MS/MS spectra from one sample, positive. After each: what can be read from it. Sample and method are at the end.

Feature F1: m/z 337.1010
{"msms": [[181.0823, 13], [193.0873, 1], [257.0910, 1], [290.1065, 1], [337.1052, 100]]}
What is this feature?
Ion formula probably C18H18NaO5+. Another ion of the same compound would help confirm this. Retention time: 1.8 min.

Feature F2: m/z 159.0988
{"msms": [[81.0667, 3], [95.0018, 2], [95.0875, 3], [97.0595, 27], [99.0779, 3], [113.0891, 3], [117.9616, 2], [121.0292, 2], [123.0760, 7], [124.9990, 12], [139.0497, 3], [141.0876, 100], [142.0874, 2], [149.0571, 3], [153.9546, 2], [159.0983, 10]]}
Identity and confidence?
Ion formula probably C6H16NaO3+. Another ion of the same compound would help confirm this. Estimated probability 0.66. Retention time: 1.8 min.
Assigned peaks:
- 159.0983 C6H16NaO3+ (precursor)
- 141.0876 C6H14NaO2+ (H2O lost)

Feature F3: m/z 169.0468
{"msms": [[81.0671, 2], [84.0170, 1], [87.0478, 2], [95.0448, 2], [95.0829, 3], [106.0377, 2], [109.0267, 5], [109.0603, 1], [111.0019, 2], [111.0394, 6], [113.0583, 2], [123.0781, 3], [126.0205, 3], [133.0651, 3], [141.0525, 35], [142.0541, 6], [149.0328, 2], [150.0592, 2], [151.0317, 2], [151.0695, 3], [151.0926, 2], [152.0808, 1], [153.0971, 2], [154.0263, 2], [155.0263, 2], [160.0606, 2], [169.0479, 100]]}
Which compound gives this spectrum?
Ion formula probably C6H10NaO4+. A better scan would help confirm this. Estimated probability 0.69. Retention time: 2.1 min.
Assigned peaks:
- 169.0479 C6H10NaO4+ (precursor)
- 141.0525 C5H10NaO3+ (CO lost)
- 109.0267 C4H6NaO2+ (C2H4O2 lost)
- 95.0448 C4H8NaO+ (C2H2O3 lost)

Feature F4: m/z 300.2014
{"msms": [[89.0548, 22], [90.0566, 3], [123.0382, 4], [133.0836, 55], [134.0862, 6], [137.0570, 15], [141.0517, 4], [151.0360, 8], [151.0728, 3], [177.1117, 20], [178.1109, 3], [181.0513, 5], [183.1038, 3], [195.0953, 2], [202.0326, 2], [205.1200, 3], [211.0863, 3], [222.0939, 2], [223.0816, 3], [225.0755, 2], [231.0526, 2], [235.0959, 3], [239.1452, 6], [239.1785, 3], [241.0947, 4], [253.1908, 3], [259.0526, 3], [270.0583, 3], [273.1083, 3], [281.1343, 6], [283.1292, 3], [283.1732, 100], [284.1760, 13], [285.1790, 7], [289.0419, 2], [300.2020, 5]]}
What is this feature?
Ion formula probably C12H30NO7+. Another ion of the same compound would help confirm this. Estimated probability 0.78. Retention time: 2.2 min.
Assigned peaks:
- 300.2020 C12H30NO7+ (precursor)
- 283.1732 C12H27O7+ (NH3 lost)
- 133.0836 C6H13O3+ (C6H17NO4 lost)

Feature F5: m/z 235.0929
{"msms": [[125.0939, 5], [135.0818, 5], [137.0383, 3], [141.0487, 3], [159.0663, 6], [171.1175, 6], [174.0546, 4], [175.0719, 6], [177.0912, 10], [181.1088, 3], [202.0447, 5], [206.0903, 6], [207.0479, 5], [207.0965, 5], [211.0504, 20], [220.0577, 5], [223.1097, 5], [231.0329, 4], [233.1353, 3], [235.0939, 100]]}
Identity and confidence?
Ion formula probably C11H16NaO4+. Another ion of the same compound would help confirm this. Retention time: 2.2 min.

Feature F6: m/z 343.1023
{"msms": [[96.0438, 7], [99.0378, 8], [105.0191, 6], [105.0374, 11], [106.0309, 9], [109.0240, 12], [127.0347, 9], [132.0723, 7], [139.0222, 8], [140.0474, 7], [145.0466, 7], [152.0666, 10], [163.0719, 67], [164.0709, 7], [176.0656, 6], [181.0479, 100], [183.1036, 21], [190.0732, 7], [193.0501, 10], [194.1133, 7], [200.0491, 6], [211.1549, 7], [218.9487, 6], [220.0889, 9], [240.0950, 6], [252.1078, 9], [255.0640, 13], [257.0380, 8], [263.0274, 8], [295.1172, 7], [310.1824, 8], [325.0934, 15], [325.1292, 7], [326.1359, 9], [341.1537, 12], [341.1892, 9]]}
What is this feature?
The ion is C15H19O9+. A better scan would help confirm this. Retention time: 2.1 min.

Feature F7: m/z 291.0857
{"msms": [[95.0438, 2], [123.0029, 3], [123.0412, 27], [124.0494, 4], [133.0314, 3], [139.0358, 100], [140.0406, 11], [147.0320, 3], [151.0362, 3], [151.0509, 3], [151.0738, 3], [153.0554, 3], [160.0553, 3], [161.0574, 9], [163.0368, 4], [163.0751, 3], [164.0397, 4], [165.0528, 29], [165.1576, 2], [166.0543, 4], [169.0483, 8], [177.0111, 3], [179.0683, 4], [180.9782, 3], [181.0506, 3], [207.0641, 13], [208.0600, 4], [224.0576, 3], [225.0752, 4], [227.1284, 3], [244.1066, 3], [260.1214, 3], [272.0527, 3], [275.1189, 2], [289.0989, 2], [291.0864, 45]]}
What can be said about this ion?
The ion is C15H15O6+. A better scan would help confirm this. Much of the strong signal is not assigned to this ion. Retention time: 2.1 min.

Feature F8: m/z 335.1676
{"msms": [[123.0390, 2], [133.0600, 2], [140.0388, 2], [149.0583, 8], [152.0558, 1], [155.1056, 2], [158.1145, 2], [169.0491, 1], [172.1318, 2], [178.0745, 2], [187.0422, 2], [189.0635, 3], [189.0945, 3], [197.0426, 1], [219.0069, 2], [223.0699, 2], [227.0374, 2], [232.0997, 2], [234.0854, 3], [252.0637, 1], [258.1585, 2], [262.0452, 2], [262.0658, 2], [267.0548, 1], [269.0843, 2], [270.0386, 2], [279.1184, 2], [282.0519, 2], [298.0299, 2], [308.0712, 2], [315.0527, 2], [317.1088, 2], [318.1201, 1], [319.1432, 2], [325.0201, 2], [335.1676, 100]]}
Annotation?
The ion is C13H28NaO8+. Another ion of the same compound would help confirm this. Retention time: 2.1 min.

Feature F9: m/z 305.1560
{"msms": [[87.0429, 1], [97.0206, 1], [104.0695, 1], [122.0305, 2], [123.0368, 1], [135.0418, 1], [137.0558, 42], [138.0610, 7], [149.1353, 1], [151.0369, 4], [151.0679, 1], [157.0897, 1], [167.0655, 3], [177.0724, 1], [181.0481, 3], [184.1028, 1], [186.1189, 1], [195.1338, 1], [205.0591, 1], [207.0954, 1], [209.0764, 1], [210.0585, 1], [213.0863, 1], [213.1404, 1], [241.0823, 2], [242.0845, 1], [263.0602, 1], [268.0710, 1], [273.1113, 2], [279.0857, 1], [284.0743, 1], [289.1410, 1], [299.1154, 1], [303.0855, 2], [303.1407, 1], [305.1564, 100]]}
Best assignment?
Tentatively Hexaethylene glycol, OCCOCCOCCOCCOCCOCCO (C12H26O7, [M+Na]+). Another ion of the same compound would help confirm this. Estimated probability 0.53. Retention time: 2.2 min.

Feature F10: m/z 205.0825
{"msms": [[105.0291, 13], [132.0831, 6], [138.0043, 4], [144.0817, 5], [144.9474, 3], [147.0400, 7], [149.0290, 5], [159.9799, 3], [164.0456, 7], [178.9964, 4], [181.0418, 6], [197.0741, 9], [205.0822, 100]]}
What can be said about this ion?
Ion formula probably C10H14NaO3+. A better scan would help confirm this. Retention time: 2.0 min.

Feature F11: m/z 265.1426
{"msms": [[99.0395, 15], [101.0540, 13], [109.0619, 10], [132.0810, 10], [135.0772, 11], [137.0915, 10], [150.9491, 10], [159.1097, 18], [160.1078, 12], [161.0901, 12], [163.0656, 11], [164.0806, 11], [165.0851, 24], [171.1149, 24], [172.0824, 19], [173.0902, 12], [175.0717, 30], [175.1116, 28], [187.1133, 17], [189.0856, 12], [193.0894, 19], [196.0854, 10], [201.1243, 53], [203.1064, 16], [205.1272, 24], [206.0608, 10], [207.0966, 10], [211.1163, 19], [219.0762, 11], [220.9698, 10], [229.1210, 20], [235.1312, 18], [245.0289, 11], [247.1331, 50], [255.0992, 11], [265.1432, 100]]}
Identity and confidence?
Likely formula C15H20O4 ([M+H]+, ion C15H21O4+). Retention time: 2.2 min.

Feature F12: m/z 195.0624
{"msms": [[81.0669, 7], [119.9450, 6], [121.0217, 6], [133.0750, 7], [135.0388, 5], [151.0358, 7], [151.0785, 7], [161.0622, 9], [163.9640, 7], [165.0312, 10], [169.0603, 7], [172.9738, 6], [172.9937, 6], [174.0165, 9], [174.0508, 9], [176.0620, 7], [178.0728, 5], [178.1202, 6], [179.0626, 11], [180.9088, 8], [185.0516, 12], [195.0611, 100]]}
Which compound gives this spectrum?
Ion formula probably C8H12NaO4+. A better scan would help confirm this. Retention time: 1.8 min.

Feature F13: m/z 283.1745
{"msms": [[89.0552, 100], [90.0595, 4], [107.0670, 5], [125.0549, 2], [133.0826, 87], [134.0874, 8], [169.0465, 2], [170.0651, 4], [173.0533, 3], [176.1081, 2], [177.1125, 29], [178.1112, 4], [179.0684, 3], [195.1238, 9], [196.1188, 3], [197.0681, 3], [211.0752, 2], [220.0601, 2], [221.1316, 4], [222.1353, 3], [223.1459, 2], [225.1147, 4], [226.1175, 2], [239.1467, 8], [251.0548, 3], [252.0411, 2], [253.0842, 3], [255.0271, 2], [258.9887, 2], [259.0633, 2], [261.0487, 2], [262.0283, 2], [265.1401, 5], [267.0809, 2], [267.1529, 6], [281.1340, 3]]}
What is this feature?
The ion is C12H27O7+. A better scan would help confirm this. Much of the strong signal is not assigned to this ion. Retention time: 2.2 min.

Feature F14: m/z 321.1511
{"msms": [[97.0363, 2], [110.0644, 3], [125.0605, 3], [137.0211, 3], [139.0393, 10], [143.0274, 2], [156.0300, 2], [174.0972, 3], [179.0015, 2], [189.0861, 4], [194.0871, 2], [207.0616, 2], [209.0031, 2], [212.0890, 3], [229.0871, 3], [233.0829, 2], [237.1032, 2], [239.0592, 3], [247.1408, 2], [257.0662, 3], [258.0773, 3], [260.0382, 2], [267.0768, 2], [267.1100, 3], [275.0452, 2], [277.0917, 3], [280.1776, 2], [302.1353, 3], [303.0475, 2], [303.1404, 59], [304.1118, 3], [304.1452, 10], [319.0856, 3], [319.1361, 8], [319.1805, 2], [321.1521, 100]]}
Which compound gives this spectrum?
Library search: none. Formula: undetermined. Losses from the precursor: H2O to 303.1404. Retention time: 2.1 min.

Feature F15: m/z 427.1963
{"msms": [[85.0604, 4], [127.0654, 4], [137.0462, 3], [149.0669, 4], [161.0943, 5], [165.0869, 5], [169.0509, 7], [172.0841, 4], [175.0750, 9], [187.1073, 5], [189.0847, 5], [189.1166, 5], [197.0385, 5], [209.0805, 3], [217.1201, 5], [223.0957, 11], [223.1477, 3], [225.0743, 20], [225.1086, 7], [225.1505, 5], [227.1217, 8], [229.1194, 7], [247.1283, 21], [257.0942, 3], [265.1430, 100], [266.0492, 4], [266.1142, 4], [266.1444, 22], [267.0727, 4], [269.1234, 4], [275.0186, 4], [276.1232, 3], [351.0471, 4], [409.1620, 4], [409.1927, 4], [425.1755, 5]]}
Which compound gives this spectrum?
Likely formula C21H30O9 ([M+H]+, ion C21H31O9+). A better scan would help confirm this. Estimated probability 0.74. Retention time: 2.2 min.
Assigned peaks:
- 267.0727 C9H15O9+ (C12H16 lost)
- 265.1430 C15H21O4+ (C6H10O5 lost)
- 229.1194 C15H17O2+ (C6H14O7 lost)
- 225.0743 C11H13O5+
- 223.0957 C12H15O4+
- 217.1201 C14H17O2+
- 175.0750 C11H11O2+
- 161.0943 C11H13O+

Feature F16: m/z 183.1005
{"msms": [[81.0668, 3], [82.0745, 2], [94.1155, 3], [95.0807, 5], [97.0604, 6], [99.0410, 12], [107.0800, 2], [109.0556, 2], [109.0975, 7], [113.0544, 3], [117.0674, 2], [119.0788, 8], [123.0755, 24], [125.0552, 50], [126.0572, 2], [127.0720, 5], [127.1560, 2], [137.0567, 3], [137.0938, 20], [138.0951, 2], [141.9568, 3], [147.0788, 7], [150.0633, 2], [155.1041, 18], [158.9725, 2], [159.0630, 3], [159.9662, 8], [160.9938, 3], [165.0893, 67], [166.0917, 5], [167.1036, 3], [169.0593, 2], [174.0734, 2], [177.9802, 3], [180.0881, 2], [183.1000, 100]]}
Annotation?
Ion formula probably C10H15O3+. Retention time: 2.1 min.

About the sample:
Organism: Homo sapiens
Acquired on: maXis
Study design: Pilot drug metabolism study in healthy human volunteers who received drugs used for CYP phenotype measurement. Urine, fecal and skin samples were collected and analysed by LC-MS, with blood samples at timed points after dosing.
Material: skin
Clinical group: healthy
Study: DrugMetabolism
Accession: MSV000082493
